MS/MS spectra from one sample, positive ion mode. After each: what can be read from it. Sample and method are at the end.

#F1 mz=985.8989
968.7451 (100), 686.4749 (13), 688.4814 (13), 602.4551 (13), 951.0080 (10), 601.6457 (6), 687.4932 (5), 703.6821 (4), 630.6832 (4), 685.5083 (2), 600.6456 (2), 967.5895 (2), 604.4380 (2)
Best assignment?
Ion formula probably C63H118NO6+. What was isolated is the M+1 isotope of that ion. RT 28.1 min.

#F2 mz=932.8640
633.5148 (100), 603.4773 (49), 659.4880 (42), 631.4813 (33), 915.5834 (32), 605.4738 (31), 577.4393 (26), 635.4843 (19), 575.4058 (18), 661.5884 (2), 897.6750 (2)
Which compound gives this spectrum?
Ion formula probably C59H114NO6+. This scan alone may not settle the call. Some main peaks are unassigned, so the spectrum may be mixed. RT 28.2 min.

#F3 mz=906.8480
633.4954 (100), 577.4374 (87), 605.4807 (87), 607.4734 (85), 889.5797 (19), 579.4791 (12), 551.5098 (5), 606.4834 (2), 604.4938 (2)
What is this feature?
Ion formula probably C57H112NO6+. This scan alone may not settle the call. Some main peaks are unassigned, so the spectrum may be mixed. RT 28.2 min.

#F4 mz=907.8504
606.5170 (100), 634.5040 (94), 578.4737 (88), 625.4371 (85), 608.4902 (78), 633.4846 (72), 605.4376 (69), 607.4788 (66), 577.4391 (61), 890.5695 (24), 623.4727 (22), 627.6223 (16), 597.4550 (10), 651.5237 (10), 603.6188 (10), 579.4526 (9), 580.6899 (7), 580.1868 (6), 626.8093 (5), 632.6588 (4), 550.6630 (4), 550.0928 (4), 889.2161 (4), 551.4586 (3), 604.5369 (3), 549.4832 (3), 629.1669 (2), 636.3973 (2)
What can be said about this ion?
Ion formula probably C57H112NO6+. What was isolated is the M+1 isotope of that ion. RT 28.2 min.

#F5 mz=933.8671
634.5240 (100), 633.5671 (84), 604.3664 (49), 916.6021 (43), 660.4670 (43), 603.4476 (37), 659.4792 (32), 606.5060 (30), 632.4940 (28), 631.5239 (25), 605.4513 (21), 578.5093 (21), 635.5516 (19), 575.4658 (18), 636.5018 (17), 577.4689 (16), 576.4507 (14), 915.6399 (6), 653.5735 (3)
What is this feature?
Ion formula probably C59H114NO6+. What was isolated is the M+1 isotope of that ion. RT 28.3 min.

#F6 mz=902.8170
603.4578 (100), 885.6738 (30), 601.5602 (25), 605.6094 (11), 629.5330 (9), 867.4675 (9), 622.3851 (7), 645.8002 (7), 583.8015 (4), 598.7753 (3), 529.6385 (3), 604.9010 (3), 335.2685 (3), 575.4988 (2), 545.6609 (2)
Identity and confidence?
Ion formula probably C57H108NO6+. Some main peaks are unassigned, so the spectrum may be mixed. RT 28.4 min.

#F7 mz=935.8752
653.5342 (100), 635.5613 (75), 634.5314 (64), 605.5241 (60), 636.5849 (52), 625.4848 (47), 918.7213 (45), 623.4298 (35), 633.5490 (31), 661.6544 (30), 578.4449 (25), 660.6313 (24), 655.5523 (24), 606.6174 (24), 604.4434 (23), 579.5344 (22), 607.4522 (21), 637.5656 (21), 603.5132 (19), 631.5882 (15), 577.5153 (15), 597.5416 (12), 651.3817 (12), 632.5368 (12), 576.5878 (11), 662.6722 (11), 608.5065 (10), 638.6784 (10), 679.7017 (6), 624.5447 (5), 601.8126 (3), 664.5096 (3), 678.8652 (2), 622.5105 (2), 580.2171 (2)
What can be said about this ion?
Ion formula probably C59H116NO6+. What was isolated is the M+1 isotope of that ion. RT 28.7 min.

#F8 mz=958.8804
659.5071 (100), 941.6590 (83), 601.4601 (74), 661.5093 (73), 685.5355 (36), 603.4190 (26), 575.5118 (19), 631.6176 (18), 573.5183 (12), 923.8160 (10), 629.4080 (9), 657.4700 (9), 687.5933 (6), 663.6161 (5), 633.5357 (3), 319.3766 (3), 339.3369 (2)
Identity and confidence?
Ion formula probably C61H116NO6+. Some main peaks are unassigned, so the spectrum may be mixed. RT 29.0 min.

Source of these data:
Organism or sample type: Mus musculus
Instrument: LTQ-FT Thermo Scientific
Study design: Lipid droplets were isolated from hepatocytes of mice that were fed normal chow, fasted, or fed a high-fat diet. Lipidomic profiles of triacylglycerols and phospholipids were compared to see how nutritional stress changes the lipid droplet lipidome.
Method: phospholipid positive mode LC-MS, FT-ICR
Genotype: wild type
Material: hepatocyte lipid droplets
Treatment: fasted, normal chow diet
Title: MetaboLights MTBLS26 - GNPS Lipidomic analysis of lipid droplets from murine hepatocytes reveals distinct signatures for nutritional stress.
Keywords: murine
Repository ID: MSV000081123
